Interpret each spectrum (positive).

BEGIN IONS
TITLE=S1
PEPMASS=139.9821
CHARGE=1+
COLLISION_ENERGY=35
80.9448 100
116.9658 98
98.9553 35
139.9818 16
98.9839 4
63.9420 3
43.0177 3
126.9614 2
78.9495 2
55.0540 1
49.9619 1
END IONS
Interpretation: Likely inorganic or metal-containing ion. tR 1.2 min.

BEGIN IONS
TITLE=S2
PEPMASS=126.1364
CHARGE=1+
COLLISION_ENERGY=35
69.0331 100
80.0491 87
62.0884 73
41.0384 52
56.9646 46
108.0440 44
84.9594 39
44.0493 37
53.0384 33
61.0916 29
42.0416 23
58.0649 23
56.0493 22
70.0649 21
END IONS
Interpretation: No confident formula. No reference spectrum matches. The spectrum may be mixed. tR 1.2 min.

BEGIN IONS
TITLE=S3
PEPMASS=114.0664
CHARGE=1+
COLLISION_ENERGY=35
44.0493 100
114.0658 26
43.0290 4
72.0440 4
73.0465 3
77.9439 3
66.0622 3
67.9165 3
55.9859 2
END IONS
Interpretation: Tentatively Creatinine, CN1CC(=O)NC1=N or a related isomer (C4H7N3O, [M+H]+). tR 1.2 min.
Candidates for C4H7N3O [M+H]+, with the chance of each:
  0.35 Creatinine, CN1CC(=O)NC1=N
  0.65 not listed
Peaks:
  44.0493: C2H6N+
  114.0658: C4H8N3O+ precursor

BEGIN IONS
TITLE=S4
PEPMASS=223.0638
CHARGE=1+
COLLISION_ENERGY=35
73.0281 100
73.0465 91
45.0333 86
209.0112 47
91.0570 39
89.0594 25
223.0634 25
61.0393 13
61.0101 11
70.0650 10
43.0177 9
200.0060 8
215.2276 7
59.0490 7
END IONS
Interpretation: Likely metal adduct ion. This scan alone may not settle the call. tR 1.2 min.

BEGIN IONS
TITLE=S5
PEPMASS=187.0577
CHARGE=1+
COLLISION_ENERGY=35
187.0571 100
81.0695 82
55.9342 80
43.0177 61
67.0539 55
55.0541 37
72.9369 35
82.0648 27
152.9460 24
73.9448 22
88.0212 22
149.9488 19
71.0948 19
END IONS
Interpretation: The ion is C6H12NaO5+. This scan alone may not settle the call. tR 1.2 min.

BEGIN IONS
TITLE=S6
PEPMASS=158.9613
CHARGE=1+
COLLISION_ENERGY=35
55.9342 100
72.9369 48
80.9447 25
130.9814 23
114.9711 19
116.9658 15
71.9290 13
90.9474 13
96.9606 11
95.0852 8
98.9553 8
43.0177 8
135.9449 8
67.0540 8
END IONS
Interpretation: Likely inorganic or metal-containing ion. tR 1.3 min.

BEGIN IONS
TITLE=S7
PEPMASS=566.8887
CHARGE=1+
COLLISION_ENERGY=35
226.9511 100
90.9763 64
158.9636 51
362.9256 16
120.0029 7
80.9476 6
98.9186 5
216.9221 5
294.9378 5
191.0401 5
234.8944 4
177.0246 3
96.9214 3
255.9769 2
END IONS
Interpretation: Likely inorganic or metal-containing ion. tR 1.0 min.

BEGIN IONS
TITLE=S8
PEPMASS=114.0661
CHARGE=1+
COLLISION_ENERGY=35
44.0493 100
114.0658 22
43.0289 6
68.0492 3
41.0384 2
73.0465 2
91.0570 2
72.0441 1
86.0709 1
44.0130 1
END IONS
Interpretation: [M+H]+ of C4H7N3O; probably Creatinine, CN1CC(=O)NC1=N or a near isomer. tR 1.1 min.
Candidates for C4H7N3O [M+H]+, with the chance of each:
  0.35 Creatinine, CN1CC(=O)NC1=N
  0.65 not listed
Peaks:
  44.0493: C2H6N+
  114.0658: C4H8N3O+ precursor

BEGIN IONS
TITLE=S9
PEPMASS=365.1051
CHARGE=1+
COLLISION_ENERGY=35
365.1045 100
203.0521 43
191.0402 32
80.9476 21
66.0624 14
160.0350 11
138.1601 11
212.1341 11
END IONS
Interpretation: Ion formula probably C12H22NaO11+. tR 1.1 min.

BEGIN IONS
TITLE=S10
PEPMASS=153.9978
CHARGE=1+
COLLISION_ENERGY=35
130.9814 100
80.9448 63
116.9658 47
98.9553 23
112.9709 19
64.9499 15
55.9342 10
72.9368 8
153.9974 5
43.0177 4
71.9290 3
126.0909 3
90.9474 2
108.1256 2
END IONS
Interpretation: Likely inorganic or metal-containing ion. tR 1.3 min.

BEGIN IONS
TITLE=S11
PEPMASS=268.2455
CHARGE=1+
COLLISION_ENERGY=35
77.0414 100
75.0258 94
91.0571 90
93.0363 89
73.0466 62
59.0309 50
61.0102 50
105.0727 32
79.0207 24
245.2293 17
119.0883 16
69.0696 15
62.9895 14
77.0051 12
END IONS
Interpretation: No confident formula. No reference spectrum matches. tR 1.2 min.

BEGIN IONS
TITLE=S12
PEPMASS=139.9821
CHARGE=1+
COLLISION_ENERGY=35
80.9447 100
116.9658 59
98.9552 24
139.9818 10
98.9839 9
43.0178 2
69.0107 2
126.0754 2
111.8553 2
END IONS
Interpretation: Likely inorganic or metal-containing ion. tR 1.2 min.

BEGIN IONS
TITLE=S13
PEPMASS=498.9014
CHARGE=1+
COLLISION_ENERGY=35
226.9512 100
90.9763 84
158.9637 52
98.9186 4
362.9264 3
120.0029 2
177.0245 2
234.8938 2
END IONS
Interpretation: Likely salt cluster ion: C7H3O10F6Na6+. tR 1.0 min.

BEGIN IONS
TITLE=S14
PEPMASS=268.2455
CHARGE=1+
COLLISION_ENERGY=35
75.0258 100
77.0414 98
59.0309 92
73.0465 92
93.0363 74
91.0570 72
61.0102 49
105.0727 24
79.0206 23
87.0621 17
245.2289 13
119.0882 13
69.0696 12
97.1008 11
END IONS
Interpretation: No confident formula. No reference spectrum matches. tR 1.2 min.

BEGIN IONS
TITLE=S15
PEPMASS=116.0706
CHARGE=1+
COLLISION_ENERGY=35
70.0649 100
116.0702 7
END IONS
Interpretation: C5H10NO2+; most likely C5H9NO2 as [M+H]+. No structure assigned. This scan alone may not settle the call. tR 1.3 min.
Candidates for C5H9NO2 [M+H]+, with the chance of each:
  0.29 Proline, O=C(O)C1CCCN1
  0.71 not listed
Peaks:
  70.0649: C4H8N+
  116.0702: C5H10NO2+ precursor

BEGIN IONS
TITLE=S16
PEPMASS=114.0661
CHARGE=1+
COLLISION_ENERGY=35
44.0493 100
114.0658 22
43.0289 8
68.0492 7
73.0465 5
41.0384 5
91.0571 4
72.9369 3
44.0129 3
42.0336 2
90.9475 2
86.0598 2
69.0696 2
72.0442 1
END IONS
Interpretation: Tentatively Creatinine, CN1CC(=O)NC1=N or a related isomer (C4H7N3O, [M+H]+). tR 1.2 min.
Candidates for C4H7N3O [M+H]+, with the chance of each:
  0.34 Creatinine, CN1CC(=O)NC1=N
  0.66 not listed
Peaks:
  41.0384: C3H5+
  44.0493: C2H6N+
  114.0658: C4H8N3O+ precursor

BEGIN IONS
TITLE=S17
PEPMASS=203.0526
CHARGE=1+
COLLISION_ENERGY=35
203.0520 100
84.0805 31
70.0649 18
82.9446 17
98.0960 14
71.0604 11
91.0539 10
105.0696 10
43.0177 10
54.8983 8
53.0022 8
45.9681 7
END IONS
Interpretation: By mass alone: 105.0696 C8H9+, 91.0539 C7H7+, 71.0604 C3H7N2+, 43.0177 C2H3O+. Often a marker: 91.0539 (benzyl or tropylium); isomers are possible. No confident formula. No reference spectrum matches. tR 1.3 min.

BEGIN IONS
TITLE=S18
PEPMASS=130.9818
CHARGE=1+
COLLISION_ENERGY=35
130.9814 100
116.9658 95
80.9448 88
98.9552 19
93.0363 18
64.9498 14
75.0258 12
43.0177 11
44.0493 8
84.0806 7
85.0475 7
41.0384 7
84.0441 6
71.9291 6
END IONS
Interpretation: Neutral losses: CH4O to 98.9552. No confident formula. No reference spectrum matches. tR 1.3 min.

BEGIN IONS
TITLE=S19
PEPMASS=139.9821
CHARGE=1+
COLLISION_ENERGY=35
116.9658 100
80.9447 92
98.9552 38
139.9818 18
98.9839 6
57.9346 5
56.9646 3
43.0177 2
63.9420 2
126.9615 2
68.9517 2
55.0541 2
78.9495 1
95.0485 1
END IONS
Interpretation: Likely inorganic or metal-containing ion. tR 1.3 min.

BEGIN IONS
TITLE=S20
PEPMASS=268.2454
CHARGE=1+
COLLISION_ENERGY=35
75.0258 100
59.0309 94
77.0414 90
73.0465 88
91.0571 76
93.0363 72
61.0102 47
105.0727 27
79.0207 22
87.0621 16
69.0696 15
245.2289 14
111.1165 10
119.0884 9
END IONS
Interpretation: No confident formula. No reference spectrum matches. tR 1.1 min.

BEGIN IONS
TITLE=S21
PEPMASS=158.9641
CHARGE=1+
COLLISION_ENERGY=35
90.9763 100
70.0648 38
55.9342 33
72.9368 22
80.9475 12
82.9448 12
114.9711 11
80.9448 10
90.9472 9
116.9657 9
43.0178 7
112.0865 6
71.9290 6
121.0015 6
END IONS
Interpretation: Likely inorganic or metal-containing ion. tR 1.0 min.

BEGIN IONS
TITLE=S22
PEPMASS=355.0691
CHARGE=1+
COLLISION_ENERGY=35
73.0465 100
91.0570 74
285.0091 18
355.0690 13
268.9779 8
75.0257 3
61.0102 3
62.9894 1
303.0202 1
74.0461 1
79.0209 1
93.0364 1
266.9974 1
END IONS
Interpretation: Likely siloxane background ion. tR 1.1 min.

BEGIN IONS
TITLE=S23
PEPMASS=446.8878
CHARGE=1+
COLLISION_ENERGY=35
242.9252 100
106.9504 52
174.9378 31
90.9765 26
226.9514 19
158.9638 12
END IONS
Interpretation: Likely inorganic or metal-containing ion. tR 0.9 min.

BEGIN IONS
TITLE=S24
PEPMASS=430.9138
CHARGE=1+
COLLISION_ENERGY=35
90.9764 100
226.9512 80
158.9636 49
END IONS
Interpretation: Likely salt cluster ion: C6H6O12Na7+. tR 1.0 min.

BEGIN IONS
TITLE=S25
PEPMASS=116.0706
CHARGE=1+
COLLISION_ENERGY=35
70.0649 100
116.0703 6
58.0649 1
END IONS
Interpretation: [M+H]+ of C5H9NO2; probably Proline, O=C(O)C1CCCN1 or a near isomer. Class: Carboxylic acids and derivatives. tR 1.2 min.
Candidates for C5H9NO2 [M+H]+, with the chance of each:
  0.49 Proline, O=C(O)C1CCCN1
  0.51 not listed
Peaks:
  70.0649: C4H8N+
  116.0703: C5H10NO2+ precursor

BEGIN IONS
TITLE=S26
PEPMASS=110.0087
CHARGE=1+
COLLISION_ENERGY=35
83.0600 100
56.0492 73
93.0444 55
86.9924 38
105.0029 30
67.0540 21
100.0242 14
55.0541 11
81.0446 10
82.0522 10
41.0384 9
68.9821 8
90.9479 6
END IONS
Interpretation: Likely magnesium adduct ion: MgC3H4NO2+. This scan alone may not settle the call. tR 0.9 min.

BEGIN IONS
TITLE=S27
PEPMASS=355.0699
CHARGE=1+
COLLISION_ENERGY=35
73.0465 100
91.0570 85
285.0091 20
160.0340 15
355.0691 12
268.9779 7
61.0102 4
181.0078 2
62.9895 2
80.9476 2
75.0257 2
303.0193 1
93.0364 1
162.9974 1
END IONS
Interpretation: Likely siloxane background ion. tR 1.1 min.

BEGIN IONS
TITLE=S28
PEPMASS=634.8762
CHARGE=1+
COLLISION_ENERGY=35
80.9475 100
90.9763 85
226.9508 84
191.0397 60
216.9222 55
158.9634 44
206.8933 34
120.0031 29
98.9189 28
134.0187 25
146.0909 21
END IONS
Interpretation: Likely inorganic or metal-containing ion. tR 1.0 min.

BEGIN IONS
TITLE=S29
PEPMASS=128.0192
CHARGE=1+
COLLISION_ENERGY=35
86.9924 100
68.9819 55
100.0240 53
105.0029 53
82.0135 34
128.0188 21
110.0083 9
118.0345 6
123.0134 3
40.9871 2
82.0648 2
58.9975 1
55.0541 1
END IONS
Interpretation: Likely magnesium adduct ion: MgC3H6NO3+. tR 0.9 min.

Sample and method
Organism: Homo sapiens
Mass spectrometer: Thermo Orbitrap Fusion Lumos Tribrid
Study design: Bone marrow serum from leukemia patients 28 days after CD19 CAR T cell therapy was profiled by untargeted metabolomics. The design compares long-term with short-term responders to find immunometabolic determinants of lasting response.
Run details: time: day 28 after CAR T infusion; method: reversed-phase positive; treatment: CD19 CAR T cell therapy; clinical group: leukemia, short-term responder to CD19 CAR T therapy; material: bone marrow serum
Data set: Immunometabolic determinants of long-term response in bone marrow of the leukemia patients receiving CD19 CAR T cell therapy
